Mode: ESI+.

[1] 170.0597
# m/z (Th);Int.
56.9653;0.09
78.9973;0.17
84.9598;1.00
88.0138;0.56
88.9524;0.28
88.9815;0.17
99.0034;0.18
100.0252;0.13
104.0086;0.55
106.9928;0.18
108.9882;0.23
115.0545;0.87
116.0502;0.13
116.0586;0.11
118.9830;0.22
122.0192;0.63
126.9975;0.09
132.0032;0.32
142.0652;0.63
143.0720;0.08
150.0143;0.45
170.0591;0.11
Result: C11H8NO+; most likely C11H7NO as [M+H]+. No structure assigned. Much of the strong signal is not assigned to this ion. Retention 462 s.

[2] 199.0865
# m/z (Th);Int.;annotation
66.0187;0.02;
82.0137;0.02;
106.9921;0.06;
110.0085;0.03;
114.9716;0.13;
124.9670;0.07;
128.9507;0.03;
135.9447;0.04;
140.9602;0.04;
154.0651;0.08;C11H8N+
158.9694;0.05;
168.9653;0.03;
174.0593;0.02;
176.9814;0.08;
181.0763;1.00;C12H9N2+
182.0795;0.14;
183.0818;0.02;
199.0878;0.08;C12H11N2O+ precursor
Result: Tentative composition C12H11N2O+. Another ion of the same compound would help confirm this. Retention 435 s.

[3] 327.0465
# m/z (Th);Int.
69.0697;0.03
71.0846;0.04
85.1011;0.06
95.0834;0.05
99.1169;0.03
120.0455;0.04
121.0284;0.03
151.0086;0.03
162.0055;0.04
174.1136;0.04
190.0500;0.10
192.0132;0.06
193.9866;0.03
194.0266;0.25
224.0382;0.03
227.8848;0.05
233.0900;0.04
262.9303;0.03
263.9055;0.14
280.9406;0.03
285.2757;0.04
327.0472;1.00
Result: Fragments with one fitting formula: 99.1169 C7H15+, 85.1011 C6H13+, 69.0697 C5H9+. Retention 435 s.

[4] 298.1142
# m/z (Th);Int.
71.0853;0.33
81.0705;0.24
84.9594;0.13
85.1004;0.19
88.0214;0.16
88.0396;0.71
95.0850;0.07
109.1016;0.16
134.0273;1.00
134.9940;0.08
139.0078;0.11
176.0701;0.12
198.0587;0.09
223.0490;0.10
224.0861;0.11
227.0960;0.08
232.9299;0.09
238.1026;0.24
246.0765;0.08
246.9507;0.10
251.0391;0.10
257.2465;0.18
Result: Fragments with one fitting formula: 95.0850 C7H11+, 88.0396 C3H6NO2+, 81.0705 C6H9+, 71.0853 C5H11+. Retention 434 s.

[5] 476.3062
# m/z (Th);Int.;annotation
58.0653;0.04;
86.9560;0.04;
87.0441;0.11;C4H7O2+
89.0601;1.00;C4H9O2+ from *CCOCCO
90.0630;0.04;
132.0742;0.04;
133.0865;0.25;C6H13O3+ from *CCOCCOCCO
177.1128;0.07;C8H17O4+ from *CCOCCOCCOCCO
194.0957;0.04;
204.0216;0.05;
208.0449;0.04;
232.9224;0.04;
260.0905;0.06;
276.8904;0.04;
299.9604;0.04;
312.9119;0.06;
330.9229;0.07;
333.2503;0.09;
341.2401;0.09;
356.8594;0.05;
409.8397;0.04;
434.8556;0.05;
Result: Likely decaethylene glycol, OCCOCCOCCOCCOCCOCCOCCOCCOCCOCCO (C20H42O11, [M+NH4]+). Retention 438 s.
Possible structures for C20H42O11 [M+NH4]+ (probability): decaethylene glycol, OCCOCCOCCOCCOCCOCCOCCOCCOCCOCCO 0.83; something else 0.17

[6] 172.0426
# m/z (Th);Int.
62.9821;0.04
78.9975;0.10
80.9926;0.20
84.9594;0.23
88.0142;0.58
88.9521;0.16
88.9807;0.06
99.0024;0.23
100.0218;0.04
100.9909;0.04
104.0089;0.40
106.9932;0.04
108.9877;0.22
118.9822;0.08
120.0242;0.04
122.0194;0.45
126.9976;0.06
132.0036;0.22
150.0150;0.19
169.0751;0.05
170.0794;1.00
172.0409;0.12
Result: Tentative composition C7H10NO2S+. The call may need more than this one scan. Much of the strong signal is not assigned to this ion. Retention 451 s.

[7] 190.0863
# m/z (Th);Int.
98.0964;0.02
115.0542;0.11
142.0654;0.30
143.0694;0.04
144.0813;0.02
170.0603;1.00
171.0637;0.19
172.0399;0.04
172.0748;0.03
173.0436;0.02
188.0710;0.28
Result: C11H12NO2+; most likely C11H11NO2 as [M+H]+. No structure assigned. Retention 463 s.

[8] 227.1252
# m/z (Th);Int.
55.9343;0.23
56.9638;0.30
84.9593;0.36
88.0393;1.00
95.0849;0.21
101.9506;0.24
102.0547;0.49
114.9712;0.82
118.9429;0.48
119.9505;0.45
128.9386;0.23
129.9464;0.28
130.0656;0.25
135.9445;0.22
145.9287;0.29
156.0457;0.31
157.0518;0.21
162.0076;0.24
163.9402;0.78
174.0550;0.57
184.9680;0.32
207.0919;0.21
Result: Fragments with one fitting formula: 130.0656 C9H8N+. Commonly read as 130.0656 (indole methylene), though other structures fit. Retention 429 s.

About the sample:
Organism or sample type: Pseudomonas aeruginosa
Instrument: maXis
Preparation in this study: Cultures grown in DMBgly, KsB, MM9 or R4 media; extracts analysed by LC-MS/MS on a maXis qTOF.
Medium: DMBgly
Strain: TUEPA
Study: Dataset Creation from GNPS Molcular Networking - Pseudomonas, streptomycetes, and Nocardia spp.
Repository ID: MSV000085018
